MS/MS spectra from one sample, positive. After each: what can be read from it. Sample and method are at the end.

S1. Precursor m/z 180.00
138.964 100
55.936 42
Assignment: Likely inorganic or metal-containing ion. This scan alone may not settle the call. Estimated probability 0.78. It comes off at 8.7 min.

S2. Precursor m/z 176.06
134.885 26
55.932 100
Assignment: Likely inorganic or metal-containing ion. This scan alone may not settle the call. Estimated probability 0.78. It comes off at 8.8 min.

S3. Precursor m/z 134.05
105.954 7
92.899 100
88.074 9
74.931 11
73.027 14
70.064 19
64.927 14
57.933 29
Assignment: Likely inorganic or metal-containing ion. This scan alone may not settle the call. Estimated probability 0.78. It comes off at 8.8 min.

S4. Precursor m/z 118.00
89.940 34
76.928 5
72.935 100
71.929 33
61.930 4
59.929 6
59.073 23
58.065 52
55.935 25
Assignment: Likely inorganic or metal-containing ion. Estimated probability 0.80. It comes off at 8.9 min.

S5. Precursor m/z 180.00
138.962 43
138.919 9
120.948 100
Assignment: Likely inorganic or metal-containing ion. This scan alone may not settle the call. Estimated probability 0.78. It comes off at 8.9 min.

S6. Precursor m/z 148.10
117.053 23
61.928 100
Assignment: Likely inorganic or metal-containing ion. This scan alone may not settle the call. Estimated probability 0.78. It comes off at 9.0 min.

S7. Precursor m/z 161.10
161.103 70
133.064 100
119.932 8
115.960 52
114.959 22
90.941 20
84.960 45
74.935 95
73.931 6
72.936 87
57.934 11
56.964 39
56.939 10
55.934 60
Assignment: Likely inorganic or metal-containing ion. This scan alone may not settle the call. Estimated probability 0.78. It comes off at 9.0 min.

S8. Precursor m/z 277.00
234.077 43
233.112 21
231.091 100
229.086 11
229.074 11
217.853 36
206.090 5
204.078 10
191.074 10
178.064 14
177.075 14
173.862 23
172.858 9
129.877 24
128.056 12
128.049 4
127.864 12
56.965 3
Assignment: Likely inorganic or metal-containing ion. This scan alone may not settle the call. Estimated probability 0.78. It comes off at 9.0 min.

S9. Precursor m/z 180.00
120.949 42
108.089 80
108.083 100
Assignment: Likely inorganic or metal-containing ion. This scan alone may not settle the call. Estimated probability 0.78. It comes off at 9.0 min.

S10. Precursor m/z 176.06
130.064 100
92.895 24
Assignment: Likely inorganic or metal-containing ion. This scan alone may not settle the call. Estimated probability 0.78. It comes off at 9.0 min.

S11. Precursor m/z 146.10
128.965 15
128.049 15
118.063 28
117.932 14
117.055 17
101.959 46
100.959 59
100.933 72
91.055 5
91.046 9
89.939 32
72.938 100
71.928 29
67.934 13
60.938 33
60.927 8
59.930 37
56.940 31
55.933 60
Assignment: Likely inorganic or metal-containing ion. Estimated probability 0.80. It comes off at 9.0 min.

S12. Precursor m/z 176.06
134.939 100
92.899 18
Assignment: Likely inorganic or metal-containing ion. This scan alone may not settle the call. Estimated probability 0.78. It comes off at 9.0 min.

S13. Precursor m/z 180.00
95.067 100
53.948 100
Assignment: Likely inorganic or metal-containing ion. This scan alone may not settle the call. Estimated probability 0.78. It comes off at 9.1 min.

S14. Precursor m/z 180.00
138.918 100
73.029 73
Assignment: Likely inorganic or metal-containing ion. This scan alone may not settle the call. Estimated probability 0.78. It comes off at 9.1 min.

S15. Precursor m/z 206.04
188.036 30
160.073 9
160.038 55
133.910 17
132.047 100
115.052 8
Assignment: Likely inorganic or metal-containing ion. This scan alone may not settle the call. Estimated probability 0.78. It comes off at 9.2 min.

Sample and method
Acquired on: ABI Sciex 5600 TripleTOF
This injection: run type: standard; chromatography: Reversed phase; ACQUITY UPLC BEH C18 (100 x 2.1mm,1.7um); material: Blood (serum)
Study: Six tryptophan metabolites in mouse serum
